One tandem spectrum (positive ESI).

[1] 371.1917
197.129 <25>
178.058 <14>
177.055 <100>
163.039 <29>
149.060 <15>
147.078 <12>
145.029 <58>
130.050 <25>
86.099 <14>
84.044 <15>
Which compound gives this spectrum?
Fragments with one fitting formula: 130.050 C5H8NO3+, 84.044 C4H6NO+. Often a marker: 84.044 (glutamate or glutamine fragment); isomers are possible. RT 1.5 min.

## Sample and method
Source given for the study: food fermentation metagenome
Mass spectrometer: maXis
Study design: Beverage samples (teas, coffees, juices, sodas, milks, beers, wines, fermented drinks) were profiled by untargeted LC-MS/MS after ethanol extraction. The study catalogues food metabolomes for a food ontology; there is no treatment design.
Preparation in this study: Standard ethanol extraction; C18 reversed-phase UHPLC; Bruker maXis Impact QTOF, positive mode data-dependent MS/MS.
Sample metadata: extract: ethanol; material: Coffee, iced, unsweetened, Starbucks; beverage type: coffee; method: C18 UHPLC, positive mode, maXis Impact
Study: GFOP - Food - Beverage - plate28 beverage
